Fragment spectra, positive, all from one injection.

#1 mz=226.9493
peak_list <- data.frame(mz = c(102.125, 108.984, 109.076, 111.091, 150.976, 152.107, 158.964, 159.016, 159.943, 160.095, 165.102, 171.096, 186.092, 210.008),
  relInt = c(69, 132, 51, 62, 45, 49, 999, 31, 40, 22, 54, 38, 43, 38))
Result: No annotation. RT 1.5 min.

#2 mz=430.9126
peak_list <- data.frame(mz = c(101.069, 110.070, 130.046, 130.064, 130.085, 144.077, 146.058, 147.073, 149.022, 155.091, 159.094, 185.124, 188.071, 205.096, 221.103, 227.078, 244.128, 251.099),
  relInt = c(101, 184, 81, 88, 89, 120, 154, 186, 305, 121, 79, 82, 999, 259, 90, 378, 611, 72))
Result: By mass alone: 130.064 C9H8N+, 101.069 C4H9N2O+. RT 1.6 min.

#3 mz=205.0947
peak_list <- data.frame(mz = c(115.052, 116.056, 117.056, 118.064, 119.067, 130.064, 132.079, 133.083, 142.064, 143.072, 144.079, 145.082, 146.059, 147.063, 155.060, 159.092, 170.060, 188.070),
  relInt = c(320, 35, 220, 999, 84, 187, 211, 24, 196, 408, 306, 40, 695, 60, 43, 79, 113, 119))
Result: Likely Tryptophan, NC(Cc1c[nH]c2ccccc12)C(=O)O (C11H12N2O2, [M+H]+). (p = 0.72). RT 1.6 min.
Peaks: 115.052 C9H7+ loss of C2H6N2O2; 118.064 C8H8N+ loss of C3H5NO2; 130.064 C9H8N+ indolylmethyl (quinolinium); 132.079 C9H10N+ loss of C2H3NO2; 142.064 C10H8N+ loss of CH5NO2; 144.079 C10H10N+ loss of CH3NO2; 146.059 C9H8NO+ loss of C2H5NO; 155.060 C10H7N2+ loss of CH6O2; 170.060 C11H8NO+ loss of H2O + NH3; 188.070 C11H10NO2+ loss of NH3
Chance of each structure for C11H12N2O2 [M+H]+: Tryptophan, NC(Cc1c[nH]c2ccccc12)C(=O)O (72%); something else (28%)

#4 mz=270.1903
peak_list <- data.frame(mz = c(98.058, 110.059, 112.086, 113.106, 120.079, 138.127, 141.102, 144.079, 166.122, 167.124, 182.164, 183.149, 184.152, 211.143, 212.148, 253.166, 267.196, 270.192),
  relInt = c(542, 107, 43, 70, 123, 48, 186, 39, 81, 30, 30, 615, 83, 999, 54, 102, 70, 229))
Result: [M+H]+ of C12H23N5O2; a weak lead is cyclo(L-Leu-Arg), CC(C)CC1NC(=O)C(CCCNC(=N)N)NC1=O or something close to it. (p = 0.61). RT 1.6 min.
Peaks: 98.058 C5H8NO+; 110.059 C6H8NO+; 112.086 C5H10N3+; 113.106 C6H13N2+; 120.079 C8H10N+; 138.127 C9H16N+; 141.102 C7H13N2O+; 166.122 C10H16NO+; 183.149 C10H19N2O+ loss of C2H5N3O; 211.143 C11H19N2O2+ loss of CH5N3; 253.166 C12H21N4O2+ loss of NH3; 270.192 precursor
Chance of each structure for C12H23N5O2 [M+H]+: cyclo(L-Leu-Arg), CC(C)CC1NC(=O)C(CCCNC(=N)N)NC1=O (61%); CCC(C)C1NC(=O)C(CCCNC(=N)N)NC1=O (in silico) (5%); something else (34%)

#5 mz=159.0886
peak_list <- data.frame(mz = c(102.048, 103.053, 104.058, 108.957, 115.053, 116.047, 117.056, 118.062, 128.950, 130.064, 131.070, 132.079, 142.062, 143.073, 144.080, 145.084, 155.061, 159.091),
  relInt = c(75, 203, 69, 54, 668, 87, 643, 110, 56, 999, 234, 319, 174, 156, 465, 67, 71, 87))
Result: C10H11N2+; most likely C10H10N2 as [M+H]+. No structure assigned. (p = 0.77). RT 1.7 min.
Peaks: 103.053 C8H7+ loss of C2H4N2; 115.053 C9H7+ loss of CH4N2; 116.047 C8H6N+ loss of C2H5N; 130.064 C9H8N+ loss of CH3N; 132.079 C9H10N+ loss of HCN; 142.062 C10H8N+ loss of NH3; 159.091 precursor

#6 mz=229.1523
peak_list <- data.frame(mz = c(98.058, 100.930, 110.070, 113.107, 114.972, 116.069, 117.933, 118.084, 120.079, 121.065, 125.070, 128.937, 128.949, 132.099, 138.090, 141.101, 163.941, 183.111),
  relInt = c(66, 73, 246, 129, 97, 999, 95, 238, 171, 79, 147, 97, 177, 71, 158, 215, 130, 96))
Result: Candidate ion formulas, none certain: C11H21N2O3+ 0.17. Mass differences fit C3H9NO2 to 138.090. By mass alone: 118.084 C5H12NO2+, 116.069 C5H10NO2+, 113.107 C6H13N2+. RT 1.7 min.

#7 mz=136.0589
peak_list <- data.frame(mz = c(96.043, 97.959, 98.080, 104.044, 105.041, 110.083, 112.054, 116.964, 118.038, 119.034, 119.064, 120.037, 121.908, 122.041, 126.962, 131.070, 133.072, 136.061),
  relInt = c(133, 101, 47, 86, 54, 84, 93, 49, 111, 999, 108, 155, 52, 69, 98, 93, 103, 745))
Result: Candidate ion formulas, none certain: C4H10NO4+ 0.18. RT 1.8 min.

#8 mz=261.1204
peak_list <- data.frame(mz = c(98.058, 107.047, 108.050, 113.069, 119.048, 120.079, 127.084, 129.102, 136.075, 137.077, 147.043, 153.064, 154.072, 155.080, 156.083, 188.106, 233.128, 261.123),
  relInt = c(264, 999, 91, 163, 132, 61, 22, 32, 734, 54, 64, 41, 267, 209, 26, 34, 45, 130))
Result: Likely cyclo(tyrosyl-prolyl), O=C1NC(Cc2ccc(O)cc2)C(=O)N2CCCC12 or a close isomer (C14H16N2O3, [M+H]+). (p = 0.87). RT 2.2 min.
Peaks: 98.058 C5H8NO+; 107.047 C7H7O+; 113.069 C5H9N2O+; 119.048 C8H7O+; 120.079 C8H10N+; 136.075 C8H10NO+; 147.043 C9H7O2+; 153.064 C7H9N2O2+; 155.080 C7H11N2O2+; 233.128 C13H17N2O2+ loss of CO; 261.123 precursor
Chance of each structure for C14H16N2O3 [M+H]+: cyclo(tyrosyl-prolyl), O=C1NC(Cc2ccc(O)cc2)C(=O)N2CCCC12 (87%); O=C1NC2CCCN(C2=O)C1Cc1ccc(O)cc1 (4%); something else (9%)

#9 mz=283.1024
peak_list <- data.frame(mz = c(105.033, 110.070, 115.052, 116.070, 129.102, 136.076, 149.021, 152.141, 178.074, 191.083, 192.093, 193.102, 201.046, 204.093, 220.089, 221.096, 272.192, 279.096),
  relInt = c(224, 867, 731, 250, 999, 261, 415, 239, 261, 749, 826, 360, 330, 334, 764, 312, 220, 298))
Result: Composition C14H16N2NaO3+; not identified further. This ion alone may not settle the call. RT 2.4 min.

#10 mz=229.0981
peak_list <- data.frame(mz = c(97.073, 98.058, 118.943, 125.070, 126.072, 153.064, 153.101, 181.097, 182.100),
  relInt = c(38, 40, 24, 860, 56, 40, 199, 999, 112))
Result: [M+H]+ of C10H16N2O2S; a weak lead is cyclo(methionylpropyl), CSCCC1NC(=O)C2CCCN2C1=O or something close to it. (p = 0.59). RT 3.2 min.
Peaks: 125.070 C6H9N2O+; 153.064 C7H9N2O2+ loss of C3H8S; 153.101 C8H13N2O+ loss of C2H4OS; 181.097 C9H13N2O2+ loss of CH4S
Chance of each structure for C10H16N2O2S [M+H]+: cyclo(methionylpropyl), CSCCC1NC(=O)C2CCCN2C1=O (59%); something else (41%)

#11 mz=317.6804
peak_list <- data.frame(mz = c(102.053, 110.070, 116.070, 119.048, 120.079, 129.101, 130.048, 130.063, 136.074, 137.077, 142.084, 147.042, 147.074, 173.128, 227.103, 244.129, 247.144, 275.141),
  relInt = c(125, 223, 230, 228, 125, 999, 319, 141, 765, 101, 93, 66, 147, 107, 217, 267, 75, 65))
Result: By mass alone: 116.070 C5H10NO2+, 102.053 C4H8NO2+. RT 3.2 min.

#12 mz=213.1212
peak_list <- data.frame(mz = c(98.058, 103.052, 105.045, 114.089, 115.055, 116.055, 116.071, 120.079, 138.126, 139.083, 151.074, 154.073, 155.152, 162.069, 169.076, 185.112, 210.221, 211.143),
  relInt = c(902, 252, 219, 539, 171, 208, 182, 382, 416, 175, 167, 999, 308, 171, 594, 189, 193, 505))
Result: Best ion formula, uncertain: C10H17N2O3+. This spectrum alone may not be enough to confirm it. (p = 0.50). RT 3.3 min.
Peaks: 98.058 C5H8NO+; 103.052 C8H7+; 105.045 C6H5N2+; 114.089 C6H12NO+ loss of C4H5NO2; 116.071 C5H10NO2+ loss of C5H7NO; 120.079 C8H10N+ loss of C2H7NO3; 138.126 C9H16N+ loss of CHNO3; 151.074 C9H11O2+ loss of CH6N2O

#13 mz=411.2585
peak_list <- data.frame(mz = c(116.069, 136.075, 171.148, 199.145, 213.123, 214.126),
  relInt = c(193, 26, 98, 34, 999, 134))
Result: Likely CC(C)C(N)C(=O)NC(C(=O)N1CCCC1C(=O)N1CCCC1C(=O)O)C(C)C or a close isomer (C20H34N4O5, [M+H]+). Likely class: Polypeptides. (p = 0.78). RT 3.3 min.
Peaks: 116.069 C5H10NO2+; 171.148 C9H19N2O+
Chance of each structure for C20H34N4O5 [M+H]+: CC(C)C(N)C(=O)NC(C(=O)N1CCCC1C(=O)N1CCCC1C(=O)O)C(C)C (78%); something else (22%)

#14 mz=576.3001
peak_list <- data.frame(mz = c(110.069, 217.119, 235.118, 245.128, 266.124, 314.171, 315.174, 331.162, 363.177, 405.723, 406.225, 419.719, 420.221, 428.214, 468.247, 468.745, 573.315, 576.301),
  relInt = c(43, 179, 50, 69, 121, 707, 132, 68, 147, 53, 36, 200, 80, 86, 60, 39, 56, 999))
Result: C28H42N5O8+; most likely C28H41N5O8 as [M+H]+. No structure assigned. This scan alone may not settle the call. (p = 0.71). RT 3.4 min.
Peaks: 110.069 C5H8N3+; 363.177 C20H27O6+; 406.225 C16H32N5O7+; 468.247 C26H34N3O5+; 576.301 precursor

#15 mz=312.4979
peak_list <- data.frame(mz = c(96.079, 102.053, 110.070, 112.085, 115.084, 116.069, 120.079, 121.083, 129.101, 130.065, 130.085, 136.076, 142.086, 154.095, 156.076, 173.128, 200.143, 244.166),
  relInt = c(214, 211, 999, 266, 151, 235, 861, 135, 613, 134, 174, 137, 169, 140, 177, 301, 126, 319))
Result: By mass alone: 102.053 C4H8NO2+. RT 3.4 min.

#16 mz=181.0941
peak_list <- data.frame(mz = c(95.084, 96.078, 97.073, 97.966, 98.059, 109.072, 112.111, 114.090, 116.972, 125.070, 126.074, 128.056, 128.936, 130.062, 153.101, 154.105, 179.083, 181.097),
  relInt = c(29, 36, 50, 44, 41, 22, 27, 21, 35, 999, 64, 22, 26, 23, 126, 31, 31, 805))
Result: Best ion formula, uncertain: C9H13N2O2+. This scan alone may not settle the call. (p = 0.86). RT 3.4 min.
Peaks: 98.059 C5H8NO+ loss of C4H5NO; 125.070 C6H9N2O+ loss of C3H4O; 153.101 C8H13N2O+ loss of CO; 181.097 precursor

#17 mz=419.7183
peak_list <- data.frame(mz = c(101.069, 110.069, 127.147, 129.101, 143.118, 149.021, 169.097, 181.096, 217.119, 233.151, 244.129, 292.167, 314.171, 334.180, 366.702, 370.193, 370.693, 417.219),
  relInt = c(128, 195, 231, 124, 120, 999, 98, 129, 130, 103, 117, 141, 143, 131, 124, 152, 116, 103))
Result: By mass alone: 127.147 C9H19+, 101.069 C4H9N2O+. RT 3.4 min.

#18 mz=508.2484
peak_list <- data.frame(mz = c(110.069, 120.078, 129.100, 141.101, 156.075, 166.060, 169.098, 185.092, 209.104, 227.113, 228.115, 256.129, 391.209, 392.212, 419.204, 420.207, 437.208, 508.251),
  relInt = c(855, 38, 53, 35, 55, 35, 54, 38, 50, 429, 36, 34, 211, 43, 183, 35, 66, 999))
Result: C22H34N7O7+; most likely C22H33N7O7 as [M+H]+. No structure assigned. (p = 0.88). RT 3.5 min.
Peaks: 110.069 C5H8N3+; 120.078 C8H10N+; 129.100 C6H13N2O+; 141.101 C7H13N2O+; 156.075 C6H10N3O2+; 166.060 C7H8N3O2+; 209.104 C14H13N2+; 437.208 C19H29N6O6+ loss of C3H5NO; 508.251 precursor
Chance of each structure for C22H33N7O7 [M+H]+: CCC(C)C(NC(=O)CNC(=O)C1CCC(=O)N1)C(=O)NC(Cc1cnc[nH]1)C(=O)NC(C)C(=O)O (in silico) (21%); something else (79%)

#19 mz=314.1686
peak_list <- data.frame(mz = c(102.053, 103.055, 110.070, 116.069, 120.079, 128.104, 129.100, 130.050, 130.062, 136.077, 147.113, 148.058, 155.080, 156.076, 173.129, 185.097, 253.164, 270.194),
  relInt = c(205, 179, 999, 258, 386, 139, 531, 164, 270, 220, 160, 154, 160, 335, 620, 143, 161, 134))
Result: Candidate ion formulas, none certain: C14H24N3O5+ 0.27. By mass alone: 116.069 C5H10NO2+, 102.053 C4H8NO2+. RT 3.5 min.

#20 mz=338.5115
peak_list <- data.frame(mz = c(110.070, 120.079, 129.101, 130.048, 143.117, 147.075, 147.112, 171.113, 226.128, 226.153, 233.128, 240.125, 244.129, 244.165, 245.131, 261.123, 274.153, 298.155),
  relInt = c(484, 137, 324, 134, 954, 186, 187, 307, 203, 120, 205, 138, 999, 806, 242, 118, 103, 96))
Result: Unassigned. RT 3.5 min.

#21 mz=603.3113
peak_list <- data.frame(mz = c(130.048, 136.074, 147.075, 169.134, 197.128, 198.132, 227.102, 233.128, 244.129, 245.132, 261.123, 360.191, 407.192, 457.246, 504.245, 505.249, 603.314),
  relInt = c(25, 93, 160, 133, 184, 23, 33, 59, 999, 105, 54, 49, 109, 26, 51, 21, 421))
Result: Likely CC(C)C(N)C(=O)N1CCCC1C(=O)NC(Cc1ccc(O)cc1)C(=O)N1CCCC1C(=O)NC(CCC(N)=O)C(=O)O or a close isomer (C29H42N6O8, [M+H]+). (p = 0.78). RT 3.6 min.
Peaks: 136.074 C8H10NO+; 147.075 C5H11N2O3+; 169.134 C9H17N2O+; 197.128 C10H17N2O2+; 504.245 C24H34N5O7+ loss of C5H9NO; 603.314 precursor
Chance of each structure for C29H42N6O8 [M+H]+: CC(C)C(N)C(=O)N1CCCC1C(=O)NC(Cc1ccc(O)cc1)C(=O)N1CCCC1C(=O)NC(CCC(N)=O)C(=O)O (78%); something else (22%)

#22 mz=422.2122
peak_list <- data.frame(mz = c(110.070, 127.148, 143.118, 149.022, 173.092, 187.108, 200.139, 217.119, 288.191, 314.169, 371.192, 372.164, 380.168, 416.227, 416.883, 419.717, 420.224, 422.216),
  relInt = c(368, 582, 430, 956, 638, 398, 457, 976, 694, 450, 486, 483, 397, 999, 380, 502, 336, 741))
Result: By mass alone: 127.148 C9H19+. RT 3.7 min.

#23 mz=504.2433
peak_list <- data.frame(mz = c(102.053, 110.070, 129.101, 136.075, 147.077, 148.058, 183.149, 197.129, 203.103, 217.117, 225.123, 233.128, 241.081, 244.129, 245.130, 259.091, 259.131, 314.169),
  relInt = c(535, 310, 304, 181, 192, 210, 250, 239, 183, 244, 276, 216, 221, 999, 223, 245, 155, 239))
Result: C24H34N5O7+; most likely C24H33N5O7 as [M+H]+. No structure assigned. This scan alone may not settle the call. (p = 0.85). RT 3.8 min.
Peaks: 102.053 C4H8NO2+; 110.070 C5H8N3+; 129.101 C6H13N2O+; 136.075 C8H10NO+; 148.058 C5H10NO4+; 183.149 C10H19N2O+; 197.129 C15H17+; 217.117 C9H17N2O4+; 259.131 C16H19O3+
Chance of each structure for C24H33N5O7 [M+H]+: NC(=O)CCC(NC(=O)C1CCCN1C(=O)C(Cc1ccc(O)cc1)NC(=O)C1CCCN1)C(=O)O (in silico) (17%); something else (83%)

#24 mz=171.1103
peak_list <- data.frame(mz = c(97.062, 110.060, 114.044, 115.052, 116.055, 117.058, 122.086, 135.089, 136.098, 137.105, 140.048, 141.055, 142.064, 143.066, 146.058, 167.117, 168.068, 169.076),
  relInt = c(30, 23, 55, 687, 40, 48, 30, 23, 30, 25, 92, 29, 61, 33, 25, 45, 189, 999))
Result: Best ion formula, uncertain: C8H15N2O2+. Much of the strong signal is not assigned to this ion. RT 3.8 min.

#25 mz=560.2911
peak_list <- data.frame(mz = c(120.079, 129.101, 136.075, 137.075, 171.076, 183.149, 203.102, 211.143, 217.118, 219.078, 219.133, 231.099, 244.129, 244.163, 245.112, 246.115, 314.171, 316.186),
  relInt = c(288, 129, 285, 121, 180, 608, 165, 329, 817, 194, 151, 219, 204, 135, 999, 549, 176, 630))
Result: C24H42N5O10+; most likely C24H41N5O10 as [M+H]+. No structure assigned. This scan alone may not settle the call. (p = 0.90). RT 3.8 min.
Peaks: 120.079 C8H10N+; 129.101 C6H13N2O+; 136.075 C8H10NO+; 171.076 C7H11N2O3+; 183.149 C10H19N2O+; 203.102 C8H15N2O4+; 211.143 C11H19N2O2+; 219.078 C16H11O+; 219.133 C9H19N2O4+; 231.099 C14H15O3+; 244.163 C11H22N3O3+; 246.115 C8H16N5O4+; 314.171 C14H24N3O5+
Chance of each structure for C24H41N5O10 [M+H]+: CCC(C)C(NC(=O)C(CCC(=O)O)NC(=O)C(N)C(C)O)C(=O)N1CCCC1C(=O)NC(C(=O)O)C(C)O (in silico) (11%); CC(C)CC(NC(=O)C(CCC(=O)O)NC(=O)C(N)C(C)O)C(=O)N1CCCC1C(=O)NC(C(=O)O)C(C)O (in silico) (7%); something else (82%)

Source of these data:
Listed for the study as a whole: Xenorhabdus, Photorhabdus
Acquired on: impact
Preparation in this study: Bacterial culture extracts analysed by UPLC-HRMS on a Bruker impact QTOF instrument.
Dataset: Xenorhabdus Photorhabdus GoetheUni
